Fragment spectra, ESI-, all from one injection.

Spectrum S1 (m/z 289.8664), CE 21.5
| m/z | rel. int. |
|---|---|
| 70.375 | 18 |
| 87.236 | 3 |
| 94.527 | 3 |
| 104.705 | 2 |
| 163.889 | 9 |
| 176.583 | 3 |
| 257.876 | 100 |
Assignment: Likely inorganic or metal-containing ion. This scan alone may not settle the call. Estimated probability 0.78. Elutes at 1841 s.

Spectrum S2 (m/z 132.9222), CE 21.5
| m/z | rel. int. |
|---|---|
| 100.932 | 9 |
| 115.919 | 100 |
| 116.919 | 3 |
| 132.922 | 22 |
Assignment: Likely inorganic or metal-containing ion. This scan alone may not settle the call. Estimated probability 0.78. Elutes at 1842 s.

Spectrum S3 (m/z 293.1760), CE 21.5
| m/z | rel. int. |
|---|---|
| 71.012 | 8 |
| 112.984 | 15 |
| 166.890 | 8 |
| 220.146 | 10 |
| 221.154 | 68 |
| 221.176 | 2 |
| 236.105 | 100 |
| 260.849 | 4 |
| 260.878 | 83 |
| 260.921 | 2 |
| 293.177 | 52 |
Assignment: C17H25O4-; most likely C17H26O4 as [M-H]-. No structure assigned. This scan alone may not settle the call. Estimated probability 0.92. Elutes at 1842 s.
Fragment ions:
- m/z 221.154 C14H21O2-
- m/z 236.105 C13H16O4-•
- m/z 293.177 precursor

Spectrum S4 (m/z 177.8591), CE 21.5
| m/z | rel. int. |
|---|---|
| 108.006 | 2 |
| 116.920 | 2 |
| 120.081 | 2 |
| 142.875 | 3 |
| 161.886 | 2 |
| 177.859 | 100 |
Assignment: Likely inorganic or metal-containing ion. Estimated probability 0.65. Elutes at 1843 s.

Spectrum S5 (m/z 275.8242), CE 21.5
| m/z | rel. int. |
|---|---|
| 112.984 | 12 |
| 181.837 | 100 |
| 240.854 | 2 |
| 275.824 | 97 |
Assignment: Likely inorganic or metal-containing ion. This scan alone may not settle the call. Estimated probability 0.78. Elutes at 1843 s.

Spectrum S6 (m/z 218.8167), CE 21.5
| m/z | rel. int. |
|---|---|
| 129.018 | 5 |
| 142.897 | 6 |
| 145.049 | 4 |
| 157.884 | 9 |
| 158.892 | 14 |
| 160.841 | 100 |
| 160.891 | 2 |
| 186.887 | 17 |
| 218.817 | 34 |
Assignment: Likely inorganic or metal-containing ion. Estimated probability 0.80. Elutes at 1844 s.

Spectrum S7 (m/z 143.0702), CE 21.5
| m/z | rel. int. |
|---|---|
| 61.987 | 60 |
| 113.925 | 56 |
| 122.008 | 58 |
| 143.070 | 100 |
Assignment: Likely inorganic or metal-containing ion. This scan alone may not settle the call. Estimated probability 0.78. Elutes at 1844 s.

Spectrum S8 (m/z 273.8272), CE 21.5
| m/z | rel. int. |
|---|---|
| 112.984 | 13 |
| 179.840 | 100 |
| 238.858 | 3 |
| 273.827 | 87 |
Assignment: Likely inorganic or metal-containing ion. This scan alone may not settle the call. Estimated probability 0.78. Elutes at 1845 s.

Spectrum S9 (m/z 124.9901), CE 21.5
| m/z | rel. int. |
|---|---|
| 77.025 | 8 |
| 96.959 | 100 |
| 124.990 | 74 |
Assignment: Likely inorganic or metal-containing ion. This scan alone may not settle the call. Estimated probability 0.78. Elutes at 1846 s.

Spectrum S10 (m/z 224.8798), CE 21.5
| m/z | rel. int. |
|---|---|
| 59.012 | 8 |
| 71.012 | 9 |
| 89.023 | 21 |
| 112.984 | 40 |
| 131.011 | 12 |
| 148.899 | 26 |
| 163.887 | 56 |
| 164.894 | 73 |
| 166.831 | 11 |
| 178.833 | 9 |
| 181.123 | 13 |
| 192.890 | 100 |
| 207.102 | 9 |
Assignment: Likely inorganic or metal-containing ion. Estimated probability 0.80. The spectrum may be mixed. Elutes at 1846 s.

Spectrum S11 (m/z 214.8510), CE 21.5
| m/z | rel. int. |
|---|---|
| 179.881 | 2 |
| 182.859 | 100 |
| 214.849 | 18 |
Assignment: Likely inorganic or metal-containing ion. This scan alone may not settle the call. Estimated probability 0.78. The spectrum may be mixed. Elutes at 1847 s.

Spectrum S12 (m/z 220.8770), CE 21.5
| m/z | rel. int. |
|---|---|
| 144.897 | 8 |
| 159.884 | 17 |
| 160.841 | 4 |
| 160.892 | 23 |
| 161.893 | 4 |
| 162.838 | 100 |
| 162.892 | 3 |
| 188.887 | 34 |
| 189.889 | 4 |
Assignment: Likely inorganic or metal-containing ion. This scan alone may not settle the call. Estimated probability 0.78. The spectrum may be mixed. Elutes at 1847 s.

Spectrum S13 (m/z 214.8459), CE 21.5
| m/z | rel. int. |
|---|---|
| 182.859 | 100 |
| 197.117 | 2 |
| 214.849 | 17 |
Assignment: Likely inorganic or metal-containing ion. This scan alone may not settle the call. Estimated probability 0.78. The spectrum may be mixed. Elutes at 1847 s.

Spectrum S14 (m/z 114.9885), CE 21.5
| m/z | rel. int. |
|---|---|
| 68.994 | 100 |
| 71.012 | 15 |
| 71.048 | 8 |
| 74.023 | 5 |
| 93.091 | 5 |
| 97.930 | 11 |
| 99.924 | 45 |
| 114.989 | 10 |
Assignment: Likely inorganic or metal-containing ion. This scan alone may not settle the call. Estimated probability 0.78. The spectrum may be mixed. Elutes at 1849 s.

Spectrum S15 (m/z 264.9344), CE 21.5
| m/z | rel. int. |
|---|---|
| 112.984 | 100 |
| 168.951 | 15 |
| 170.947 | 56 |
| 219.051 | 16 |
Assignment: Likely inorganic or metal-containing ion. Estimated probability 0.80. Elutes at 1849 s.

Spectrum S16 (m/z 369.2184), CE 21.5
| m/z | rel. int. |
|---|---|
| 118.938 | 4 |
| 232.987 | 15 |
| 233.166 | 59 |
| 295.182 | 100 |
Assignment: Tentative composition C22H29N2O3-. This scan alone may not settle the call. Estimated probability 0.72. Elutes at 1850 s.
Fragment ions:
- m/z 233.166 C14H21N2O-
- m/z 295.182 C19H23N2O-

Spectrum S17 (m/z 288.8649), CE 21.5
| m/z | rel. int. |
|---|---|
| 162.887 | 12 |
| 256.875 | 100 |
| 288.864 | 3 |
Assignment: Likely inorganic or metal-containing ion. This scan alone may not settle the call. Estimated probability 0.78. Elutes at 1851 s.

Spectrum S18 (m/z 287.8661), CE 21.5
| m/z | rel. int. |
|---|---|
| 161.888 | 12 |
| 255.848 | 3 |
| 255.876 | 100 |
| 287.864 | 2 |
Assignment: Likely inorganic or metal-containing ion. This scan alone may not settle the call. Estimated probability 0.78. Elutes at 1851 s.

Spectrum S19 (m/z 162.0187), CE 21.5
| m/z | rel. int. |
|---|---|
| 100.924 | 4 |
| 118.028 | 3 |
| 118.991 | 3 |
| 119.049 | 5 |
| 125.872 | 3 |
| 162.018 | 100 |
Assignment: Likely inorganic or metal-containing ion. This scan alone may not settle the call. Estimated probability 0.78. Elutes at 1851 s.

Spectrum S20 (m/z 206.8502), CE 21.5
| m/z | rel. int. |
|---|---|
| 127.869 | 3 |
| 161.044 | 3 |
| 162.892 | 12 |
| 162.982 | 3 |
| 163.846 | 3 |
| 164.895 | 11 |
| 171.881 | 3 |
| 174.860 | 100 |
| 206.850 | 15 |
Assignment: Likely inorganic or metal-containing ion. Estimated probability 0.80. The spectrum may be mixed. Elutes at 1852 s.

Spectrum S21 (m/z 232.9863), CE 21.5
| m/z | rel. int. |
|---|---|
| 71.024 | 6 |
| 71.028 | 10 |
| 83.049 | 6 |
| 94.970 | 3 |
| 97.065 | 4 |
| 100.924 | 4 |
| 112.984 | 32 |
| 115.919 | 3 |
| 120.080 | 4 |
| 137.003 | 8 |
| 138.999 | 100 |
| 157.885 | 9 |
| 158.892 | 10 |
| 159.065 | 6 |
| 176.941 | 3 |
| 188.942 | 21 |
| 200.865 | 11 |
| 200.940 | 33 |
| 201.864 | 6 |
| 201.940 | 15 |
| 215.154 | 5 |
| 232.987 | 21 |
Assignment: Likely inorganic or metal-containing ion. Estimated probability 0.80. The spectrum may be mixed. Elutes at 1852 s.

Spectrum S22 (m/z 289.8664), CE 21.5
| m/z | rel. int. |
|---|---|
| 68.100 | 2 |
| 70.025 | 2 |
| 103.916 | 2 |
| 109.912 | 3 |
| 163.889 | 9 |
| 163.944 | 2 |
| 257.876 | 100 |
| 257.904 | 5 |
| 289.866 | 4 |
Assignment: Likely inorganic or metal-containing ion. This scan alone may not settle the call. Estimated probability 0.78. Elutes at 1852 s.

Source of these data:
Organism or sample type: Solanum lycopersicum
Mass spectrometer: Thermo Q Exactive Plus Orbitrap
Sample metadata: extract: isopropanol/chloroform/methanol lipid extraction; method: C30 reversed phase, negative mode; strain: Moneymaker; treatment: hypoxia (48 h waterlogging); material: roots; chromatography: Reversed phase; Thermo Accucore C30 (150 x 2.1mm,2.6um)
Study: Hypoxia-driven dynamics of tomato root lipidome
